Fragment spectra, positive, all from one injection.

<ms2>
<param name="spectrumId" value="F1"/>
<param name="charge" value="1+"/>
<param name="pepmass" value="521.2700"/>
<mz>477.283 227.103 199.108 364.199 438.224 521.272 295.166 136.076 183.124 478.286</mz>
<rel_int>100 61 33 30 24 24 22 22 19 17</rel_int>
<assignment>"C22H41N2O9+ (CO2 lost)" "C10H15N2O4+" "C9H15N2O3+" "" "" "C23H41N2O11+ precursor" "C15H23N2O4+" "C8H10NO+" "" ""</assignment>
</ms2>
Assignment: Tentative composition C23H41N2O11+. This scan alone may not settle the call. Observed at 2.5 min.

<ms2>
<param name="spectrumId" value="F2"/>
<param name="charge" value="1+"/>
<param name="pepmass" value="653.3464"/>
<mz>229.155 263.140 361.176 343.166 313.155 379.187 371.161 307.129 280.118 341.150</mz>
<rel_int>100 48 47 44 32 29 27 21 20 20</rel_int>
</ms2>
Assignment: Candidate ion formulas, none certain: C33H53N2O9S+ (score 0.30, explains 94%). Observed at 2.6 min.

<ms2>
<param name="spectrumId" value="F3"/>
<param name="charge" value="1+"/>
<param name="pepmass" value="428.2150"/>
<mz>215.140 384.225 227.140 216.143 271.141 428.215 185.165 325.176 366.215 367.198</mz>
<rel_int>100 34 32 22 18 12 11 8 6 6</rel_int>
<assignment>"C10H19N2O3+" "C20H31N3NaO3+ (CO2 lost)" "C11H19N2O3+" "" "C13H21NO5+•" "C21H31N3NaO5+ precursor" "C10H21N2O+" "" "C20H29N3NaO2+ (CH2O3 lost)" "C20H28N2NaO3+ (CH3NO2 lost)"</assignment>
</ms2>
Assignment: Tentative composition C21H31N3NaO5+. This ion alone may not settle the call. Observed at 2.6 min.

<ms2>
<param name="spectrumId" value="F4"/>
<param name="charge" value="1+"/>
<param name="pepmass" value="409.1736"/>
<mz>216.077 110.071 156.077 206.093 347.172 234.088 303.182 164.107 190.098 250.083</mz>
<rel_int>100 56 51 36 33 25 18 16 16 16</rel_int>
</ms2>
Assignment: Small ions: 164.107 C10H14NO+, 156.077 C6H10N3O2+, 110.071 C5H8N3+. Observed at 2.6 min.

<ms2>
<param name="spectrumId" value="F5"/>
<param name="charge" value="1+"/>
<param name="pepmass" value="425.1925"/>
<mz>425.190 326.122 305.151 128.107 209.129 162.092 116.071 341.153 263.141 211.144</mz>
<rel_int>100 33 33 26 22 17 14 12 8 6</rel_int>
<assignment>"C20H29N2O8+ precursor" "" "" "C7H14NO+" "C11H17N2O2+" "C10H12NO+" "C5H10NO2+" "" "" "C11H19N2O2+"</assignment>
</ms2>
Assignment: Likely formula C20H28N2O8 ([M+H]+, ion C20H29N2O8+). Observed at 2.6 min.

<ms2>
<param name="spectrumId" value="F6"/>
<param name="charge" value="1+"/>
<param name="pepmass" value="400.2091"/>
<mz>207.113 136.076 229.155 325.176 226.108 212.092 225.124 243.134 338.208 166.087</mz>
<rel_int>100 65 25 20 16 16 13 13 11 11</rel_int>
<assignment>"C11H15N2O2+ (C7H15NO5 lost)" "C8H10NO+" "C11H21N2O3+ (C7H9NO4 lost)" "C16H25N2O5+ (C2H5NO2 lost)" "C11H16NO4+ (C7H14N2O3 lost)" "C10H14NO4+ (C8H16N2O3 lost)" "C11H17N2O3+ (C7H13NO4 lost)" "C11H19N2O4+ (C7H11NO3 lost)" "C17H28N3O4+ (CH2O3 lost)" "C9H12NO2+"</assignment>
</ms2>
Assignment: Likely formula C18H29N3O7 ([M+H]+, ion C18H30N3O7+). This scan alone may not settle the call. Observed at 2.6 min.

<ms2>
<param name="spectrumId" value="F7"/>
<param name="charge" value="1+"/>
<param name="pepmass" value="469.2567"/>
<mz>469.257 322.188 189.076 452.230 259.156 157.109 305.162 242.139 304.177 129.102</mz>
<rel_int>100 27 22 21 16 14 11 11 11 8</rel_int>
<assignment>"C24H33N6O4+ precursor" "C15H24N5O3+ (C9H9NO lost)" "" "C24H30N5O4+ (NH3 lost)" "C14H19N4O+" "C6H13N4O+" "C15H21N4O3+ (C9H12N2O lost)" "C12H20NO4+" "C15H22N5O2+ (C9H11NO2 lost)" ""</assignment>
</ms2>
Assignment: [M+H]+ of C24H32N6O4; a weak lead is Arg-Phe-Phe, NC(N)=NCCCC(N)C(=O)NC(Cc1ccccc1)C(=O)NC(Cc1ccccc1)C(=O)O or something close to it. Class: Polypeptides. Observed at 2.6 min.
Possible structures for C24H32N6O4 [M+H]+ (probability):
- 37% Arg-Phe-Phe, NC(N)=NCCCC(N)C(=O)NC(Cc1ccccc1)C(=O)NC(Cc1ccccc1)C(=O)O
- 3% Phe-Arg-Phe, NC(N)=NCCCC(NC(=O)C(N)Cc1ccccc1)C(=O)NC(Cc1ccccc1)C(=O)O
- 60% something else

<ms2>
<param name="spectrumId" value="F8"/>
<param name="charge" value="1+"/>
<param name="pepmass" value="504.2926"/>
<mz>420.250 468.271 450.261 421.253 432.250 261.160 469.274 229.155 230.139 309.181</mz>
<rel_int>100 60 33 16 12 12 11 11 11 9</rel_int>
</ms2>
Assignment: Neutral losses: 2 H2O to 468.271, 3 H2O to 450.261. Candidate ion formulas, none certain: C23H42N3O9+ (score 0.18, explains 82%). Observed at 2.6 min.

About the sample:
Organism or sample type: Methylibium sp. YR605
Acquired on: Q Exactive
Preparation in this study: Culture supernatant dried, extracted with methanol:water 1:1; reverse phase C18 LC-MS/MS on Q Exactive, positive electrospray ionization.
Medium: R2A
Extract: methanol-water (1:1)
Material: culture supernatant
Strain: Methylibium sp. YR605
Method: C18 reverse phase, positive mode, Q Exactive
Project: Populus trees 153 microbial isolates
Accession: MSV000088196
